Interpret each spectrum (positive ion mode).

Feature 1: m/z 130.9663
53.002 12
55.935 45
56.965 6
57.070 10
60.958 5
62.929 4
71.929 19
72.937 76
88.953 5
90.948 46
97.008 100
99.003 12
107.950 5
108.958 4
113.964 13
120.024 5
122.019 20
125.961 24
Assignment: Likely inorganic or metal-containing ion. Estimated probability 0.80. Eluted at 60 s.

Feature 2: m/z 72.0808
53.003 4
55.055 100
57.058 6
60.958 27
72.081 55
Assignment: Composition C4H10N+; not identified further. Estimated probability 1.00. Eluted at 60 s.
Assigned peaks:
72.081 precursor
55.055 C4H7+ (loss of NH3)

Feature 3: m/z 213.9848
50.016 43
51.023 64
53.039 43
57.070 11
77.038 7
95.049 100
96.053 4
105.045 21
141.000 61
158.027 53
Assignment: Formula: undetermined. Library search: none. Eluted at 61 s.

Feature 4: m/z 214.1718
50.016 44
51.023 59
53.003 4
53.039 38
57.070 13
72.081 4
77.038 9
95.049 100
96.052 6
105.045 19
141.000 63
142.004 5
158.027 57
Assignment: Formula: undetermined. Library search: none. Eluted at 61 s.

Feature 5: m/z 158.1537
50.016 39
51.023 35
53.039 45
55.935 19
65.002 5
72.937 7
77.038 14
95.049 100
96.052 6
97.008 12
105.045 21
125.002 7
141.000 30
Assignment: Tentative composition C9H20NO+. This spectrum alone may not be enough to confirm it. Much of the strong signal is not assigned to this ion. Eluted at 61 s.

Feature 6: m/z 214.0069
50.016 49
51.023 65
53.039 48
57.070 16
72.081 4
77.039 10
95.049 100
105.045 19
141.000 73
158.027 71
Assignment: Formula: undetermined. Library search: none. Eluted at 62 s.

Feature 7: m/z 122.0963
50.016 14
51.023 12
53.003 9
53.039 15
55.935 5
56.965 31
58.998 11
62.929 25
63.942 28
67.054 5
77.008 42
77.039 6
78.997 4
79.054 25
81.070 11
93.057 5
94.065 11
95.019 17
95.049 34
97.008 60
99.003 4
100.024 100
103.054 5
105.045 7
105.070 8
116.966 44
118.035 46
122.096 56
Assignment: Tentative composition C8H12N+. Much of the strong signal is not assigned to this ion. Eluted at 62 s.

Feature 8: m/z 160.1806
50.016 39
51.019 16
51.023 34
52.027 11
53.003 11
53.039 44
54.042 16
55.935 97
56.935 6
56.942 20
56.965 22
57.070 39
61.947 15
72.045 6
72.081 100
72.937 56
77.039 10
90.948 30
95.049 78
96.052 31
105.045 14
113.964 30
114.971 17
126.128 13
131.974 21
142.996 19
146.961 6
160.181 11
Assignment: Tentative composition C8H22N3+. Much of the strong signal is not assigned to this ion. Eluted at 63 s.

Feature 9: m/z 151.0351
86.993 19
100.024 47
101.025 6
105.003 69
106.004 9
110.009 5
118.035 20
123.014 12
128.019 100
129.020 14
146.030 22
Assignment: Probably not a sample metabolite as such: magnesium adduct ion, MgC5H7N2O2+. Estimated probability 0.79. Eluted at 63 s.

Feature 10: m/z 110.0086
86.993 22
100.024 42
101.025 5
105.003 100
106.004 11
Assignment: Probably not a sample metabolite as such: magnesium adduct ion, MgC3H4NO2+. Estimated probability 0.96. Eluted at 64 s.

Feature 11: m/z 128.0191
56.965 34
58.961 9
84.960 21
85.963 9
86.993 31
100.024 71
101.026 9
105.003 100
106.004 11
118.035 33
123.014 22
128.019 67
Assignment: Probably not a sample metabolite as such: magnesium adduct ion, MgC3H6NO3+. Estimated probability 0.86. Eluted at 64 s.

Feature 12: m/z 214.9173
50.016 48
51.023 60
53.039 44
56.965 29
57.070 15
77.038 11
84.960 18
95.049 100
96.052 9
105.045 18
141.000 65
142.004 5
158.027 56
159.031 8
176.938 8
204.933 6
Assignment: Formula: undetermined. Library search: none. Eluted at 64 s.

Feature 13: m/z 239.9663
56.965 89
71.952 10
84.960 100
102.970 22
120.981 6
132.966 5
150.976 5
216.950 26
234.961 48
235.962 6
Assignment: Likely inorganic or metal-containing ion. Estimated probability 0.80. Eluted at 64 s.

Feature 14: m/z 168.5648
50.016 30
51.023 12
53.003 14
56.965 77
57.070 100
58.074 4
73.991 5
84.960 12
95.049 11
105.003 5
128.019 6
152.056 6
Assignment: Formula: undetermined. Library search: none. Eluted at 65 s.

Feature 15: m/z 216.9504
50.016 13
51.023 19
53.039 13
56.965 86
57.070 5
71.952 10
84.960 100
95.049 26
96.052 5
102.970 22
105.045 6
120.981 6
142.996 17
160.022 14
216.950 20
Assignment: Formula: undetermined. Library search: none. Eluted at 65 s.

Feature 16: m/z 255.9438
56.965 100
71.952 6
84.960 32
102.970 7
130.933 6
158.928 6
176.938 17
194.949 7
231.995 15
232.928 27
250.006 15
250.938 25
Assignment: Likely inorganic or metal-containing ion. Estimated probability 0.80. Eluted at 65 s.

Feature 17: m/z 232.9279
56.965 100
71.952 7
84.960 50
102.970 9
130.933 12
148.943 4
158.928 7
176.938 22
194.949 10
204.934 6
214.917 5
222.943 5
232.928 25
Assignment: Likely inorganic or metal-containing ion. Estimated probability 0.80. Eluted at 65 s.

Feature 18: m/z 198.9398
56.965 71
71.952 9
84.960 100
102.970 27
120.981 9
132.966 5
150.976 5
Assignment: Likely inorganic or metal-containing ion. Estimated probability 0.80. Eluted at 65 s.

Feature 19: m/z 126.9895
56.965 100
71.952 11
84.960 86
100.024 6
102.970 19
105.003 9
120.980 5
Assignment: Likely inorganic or metal-containing ion. Estimated probability 0.80. Eluted at 65 s.

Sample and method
Source: Homo sapiens
Instrument: Q Exactive
Clinical group: first episode psychosis
Material: plasma
Title: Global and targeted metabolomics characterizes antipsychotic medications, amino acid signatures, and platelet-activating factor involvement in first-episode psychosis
